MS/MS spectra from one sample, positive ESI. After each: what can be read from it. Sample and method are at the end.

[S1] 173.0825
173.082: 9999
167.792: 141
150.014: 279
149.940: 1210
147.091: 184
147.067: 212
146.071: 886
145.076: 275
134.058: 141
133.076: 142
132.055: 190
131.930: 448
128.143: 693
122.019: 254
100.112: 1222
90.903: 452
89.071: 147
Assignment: Neutral losses: HCN to 146.071. No confident formula. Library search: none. RT 8.7 min.

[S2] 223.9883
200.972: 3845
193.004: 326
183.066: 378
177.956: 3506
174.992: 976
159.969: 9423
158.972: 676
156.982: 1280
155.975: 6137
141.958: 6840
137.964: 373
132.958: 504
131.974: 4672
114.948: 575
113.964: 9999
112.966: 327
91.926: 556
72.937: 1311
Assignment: Likely inorganic or metal-containing ion. RT 8.7 min.

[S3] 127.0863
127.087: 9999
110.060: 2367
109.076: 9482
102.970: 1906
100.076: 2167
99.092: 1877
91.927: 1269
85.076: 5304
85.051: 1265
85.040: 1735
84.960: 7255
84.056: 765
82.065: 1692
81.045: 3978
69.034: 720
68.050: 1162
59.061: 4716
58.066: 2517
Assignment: C6H11N2O+; most likely C6H10N2O as [M+H]+. No structure assigned. RT 8.7 min.
Peak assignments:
  127.087 precursor
  110.060 C6H8NO+ loss of NH3
  109.076 C6H9N2+ loss of H2O
  100.076 C5H10NO+ loss of HCN
  99.092 C5H11N2+ loss of CO
  85.076 C4H9N2+ loss of C2H2O
  85.040 C3H5N2O+ loss of C3H6
  82.065 C5H8N+ loss of CH3NO
  81.045 C4H5N2+ loss of C2H6O
  69.034 C4H5O+ loss of C2H6N2
  68.050 C4H6N+ loss of C2H5NO
  59.061 C2H7N2+ loss of C4H4O
  58.066 C3H8N+ loss of C3H3NO
Structure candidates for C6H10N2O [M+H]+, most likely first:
  2,4-dimethyl-4,5-dihydro-1H-pyrimidin-6-one, CC1=NC(C)CC(=O)N1 0.28
  CC=CC(=O)NC(C)=N (in silico) 0.03
  none of these 0.69

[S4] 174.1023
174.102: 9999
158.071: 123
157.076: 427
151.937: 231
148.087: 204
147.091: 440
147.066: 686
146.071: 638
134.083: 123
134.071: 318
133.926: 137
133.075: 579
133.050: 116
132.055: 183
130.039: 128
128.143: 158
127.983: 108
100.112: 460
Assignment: Best ion formula, uncertain: C10H12N3+. This ion alone may not settle the call. RT 8.8 min.
Peak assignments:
  174.102 precursor
  158.071 C9H8N3+ loss of CH4
  157.076 C10H9N2+ loss of NH3
  148.087 C8H10N3+ loss of C2H2
  147.091 C9H11N2+ loss of HCN
  146.071 C8H8N3+ loss of C2H4
  134.083 C8H10N2+•
  134.071 C7H8N3+ loss of C3H4
  133.075 C8H9N2+ loss of C2H3N
  132.055 C7H6N3+ loss of C3H6
  130.039 C7H4N3+ loss of C3H8

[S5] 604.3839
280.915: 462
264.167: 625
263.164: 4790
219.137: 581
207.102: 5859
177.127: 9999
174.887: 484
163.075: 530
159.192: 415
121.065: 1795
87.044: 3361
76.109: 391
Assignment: [M+NH4]+ of C34H50O8, probably Cc1cc(CCC(=O)OCCOCCOCCOC(=O)CCc2cc(C)c(O)c(C(C)(C)C)c2)cc(C(C)(C)C)c1O. Likely class: Benzene and substituted derivatives. RT 8.8 min.
Peak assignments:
  263.164 C16H23O3+ (*CCOC(=O)CCc1cc(C)c(O)c(C(C)(C)C)c1)
  207.102 C12H15O3+
  177.127 C12H17O+ (*Cc1cc(C)c(O)c(C(C)(C)C)c1)
  163.075 C10H11O2+
  121.065 C8H9O+
  87.044 C4H7O2+
Structure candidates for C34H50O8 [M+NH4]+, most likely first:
  Cc1cc(CCC(=O)OCCOCCOCCOC(=O)CCc2cc(C)c(O)c(C(C)(C)C)c2)cc(C(C)(C)C)c1O 0.85
  none of these 0.15

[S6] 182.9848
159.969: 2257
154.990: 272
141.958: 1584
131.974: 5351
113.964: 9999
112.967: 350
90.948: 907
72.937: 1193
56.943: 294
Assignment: Likely inorganic or metal-containing ion. RT 8.8 min.

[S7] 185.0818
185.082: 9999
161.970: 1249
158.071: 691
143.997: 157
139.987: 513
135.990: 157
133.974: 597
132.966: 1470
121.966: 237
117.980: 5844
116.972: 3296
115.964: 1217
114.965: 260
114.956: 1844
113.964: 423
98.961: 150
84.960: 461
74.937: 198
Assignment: Likely inorganic or metal-containing ion. RT 8.8 min.

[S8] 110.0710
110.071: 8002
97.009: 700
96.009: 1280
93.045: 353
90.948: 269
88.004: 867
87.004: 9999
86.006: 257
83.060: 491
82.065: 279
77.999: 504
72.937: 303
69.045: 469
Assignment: C5H8N3+; most likely C5H7N3 as [M+H]+. No structure assigned. RT 8.8 min.

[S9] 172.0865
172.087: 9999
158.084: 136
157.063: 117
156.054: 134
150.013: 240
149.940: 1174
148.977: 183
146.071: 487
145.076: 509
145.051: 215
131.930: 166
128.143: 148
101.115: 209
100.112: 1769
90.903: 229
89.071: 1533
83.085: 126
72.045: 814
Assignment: Best ion formula, uncertain: C10H10N3+. This ion alone may not settle the call. RT 8.8 min.

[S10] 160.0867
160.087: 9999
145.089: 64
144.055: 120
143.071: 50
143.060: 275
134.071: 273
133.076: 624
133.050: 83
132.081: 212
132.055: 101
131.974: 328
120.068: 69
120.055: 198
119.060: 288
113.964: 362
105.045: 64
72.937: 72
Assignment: Best ion formula, uncertain: C9H10N3+. RT 8.8 min.
Peak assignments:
  160.087 precursor
  144.055 C8H6N3+ loss of CH4
  143.060 C9H7N2+ loss of NH3
  134.071 C7H8N3+ loss of C2H2
  133.076 C8H9N2+ loss of HCN
  132.055 C7H6N3+ loss of C2H4
  120.068 C7H8N2+•
  120.055 C6H6N3+ loss of C3H4
  119.060 C7H7N2+ loss of C2H3N
  105.045 C6H5N2+ loss of C3H5N

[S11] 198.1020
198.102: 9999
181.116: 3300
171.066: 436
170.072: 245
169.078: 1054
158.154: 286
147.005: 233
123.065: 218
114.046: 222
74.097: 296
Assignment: No confident formula. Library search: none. RT 8.8 min.

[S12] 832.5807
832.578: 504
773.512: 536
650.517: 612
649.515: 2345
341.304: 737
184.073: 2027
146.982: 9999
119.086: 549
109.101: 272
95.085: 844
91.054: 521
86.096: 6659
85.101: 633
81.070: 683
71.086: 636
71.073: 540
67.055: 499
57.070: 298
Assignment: C46H84NNaO8P+; most likely C46H84NO8P as [M+Na]+. No structure assigned. RT 8.8 min.
Peak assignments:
  832.578 precursor
  773.512 C43H75NaO8P+ loss of C3H9N
  341.304 C21H41O3+
  146.982 C2H5NaO4P+
  119.086 C9H11+
  95.085 C7H11+
  91.054 C7H7+
  86.096 C5H12N+
  85.101 C6H13+
  81.070 C6H9+
  71.086 C5H11+
  67.055 C5H7+

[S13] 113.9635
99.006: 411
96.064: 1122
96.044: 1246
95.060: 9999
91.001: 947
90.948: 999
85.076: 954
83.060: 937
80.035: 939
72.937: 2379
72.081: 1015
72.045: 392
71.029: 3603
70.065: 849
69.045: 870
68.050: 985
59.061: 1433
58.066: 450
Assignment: No confident formula. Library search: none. RT 8.9 min.

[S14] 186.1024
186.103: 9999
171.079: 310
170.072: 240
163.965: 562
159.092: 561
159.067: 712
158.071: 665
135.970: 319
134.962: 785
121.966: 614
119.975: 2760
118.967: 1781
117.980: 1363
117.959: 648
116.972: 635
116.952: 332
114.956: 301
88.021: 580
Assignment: Likely inorganic or metal-containing ion. RT 8.9 min.

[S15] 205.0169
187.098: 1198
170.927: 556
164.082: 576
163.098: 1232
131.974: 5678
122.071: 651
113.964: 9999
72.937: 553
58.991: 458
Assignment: Likely inorganic or metal-containing ion. RT 8.9 min.

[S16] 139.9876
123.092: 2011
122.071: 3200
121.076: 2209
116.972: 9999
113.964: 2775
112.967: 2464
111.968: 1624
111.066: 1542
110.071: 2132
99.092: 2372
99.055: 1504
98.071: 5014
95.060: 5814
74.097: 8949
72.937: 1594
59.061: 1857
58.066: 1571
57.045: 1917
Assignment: Likely inorganic or metal-containing ion. This scan alone may not settle the call. RT 8.9 min.

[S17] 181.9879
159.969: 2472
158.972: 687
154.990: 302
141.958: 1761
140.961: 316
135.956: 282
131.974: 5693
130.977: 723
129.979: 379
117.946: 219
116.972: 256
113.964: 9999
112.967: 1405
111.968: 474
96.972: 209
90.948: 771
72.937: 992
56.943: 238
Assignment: Likely inorganic or metal-containing ion. RT 8.9 min.

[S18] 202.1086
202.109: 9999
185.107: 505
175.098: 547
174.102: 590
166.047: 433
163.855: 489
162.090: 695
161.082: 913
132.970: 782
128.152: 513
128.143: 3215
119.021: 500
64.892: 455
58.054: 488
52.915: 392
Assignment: Composition C10H12N5+; not identified further. This ion alone may not settle the call. RT 8.9 min.

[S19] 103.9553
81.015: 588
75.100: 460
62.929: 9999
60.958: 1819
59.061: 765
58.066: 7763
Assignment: No confident formula. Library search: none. RT 9.0 min.

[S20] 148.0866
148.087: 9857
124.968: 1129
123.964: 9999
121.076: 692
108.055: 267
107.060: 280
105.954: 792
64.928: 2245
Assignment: Best ion formula, uncertain: C8H10N3+. This scan alone may not settle the call. Much of the strong signal is not assigned to this ion. RT 9.0 min.

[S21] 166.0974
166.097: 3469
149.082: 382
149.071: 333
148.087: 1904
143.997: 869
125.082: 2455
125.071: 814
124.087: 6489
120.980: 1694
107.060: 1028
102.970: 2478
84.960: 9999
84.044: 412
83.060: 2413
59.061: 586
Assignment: Best ion formula, uncertain: C8H12N3O+. RT 9.0 min.

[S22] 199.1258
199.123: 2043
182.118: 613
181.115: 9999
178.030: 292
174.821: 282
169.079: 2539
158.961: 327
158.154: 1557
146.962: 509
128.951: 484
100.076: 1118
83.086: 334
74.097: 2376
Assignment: Neutral losses: H2O to 181.115. No confident formula. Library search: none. RT 9.1 min.

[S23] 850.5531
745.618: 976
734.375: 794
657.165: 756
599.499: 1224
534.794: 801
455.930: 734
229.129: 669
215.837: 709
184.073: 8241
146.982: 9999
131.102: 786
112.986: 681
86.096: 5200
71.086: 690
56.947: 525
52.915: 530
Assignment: No confident formula. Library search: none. RT 9.1 min.

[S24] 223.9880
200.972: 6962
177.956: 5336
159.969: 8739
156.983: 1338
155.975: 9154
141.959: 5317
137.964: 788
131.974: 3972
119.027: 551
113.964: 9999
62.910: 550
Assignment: Likely inorganic or metal-containing ion. RT 9.2 min.

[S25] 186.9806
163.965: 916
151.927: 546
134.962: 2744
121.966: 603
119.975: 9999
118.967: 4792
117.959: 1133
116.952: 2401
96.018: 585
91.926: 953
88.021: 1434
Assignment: Likely inorganic or metal-containing ion. RT 9.3 min.

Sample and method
Organism or sample type: Homo sapiens
Acquired on: Q Exactive
Material: serum (NIST SRM 1950)
Method: Kinetex 2.6 um C18
Dose: dilution factor 625
Extract: 80% ethanol
Project: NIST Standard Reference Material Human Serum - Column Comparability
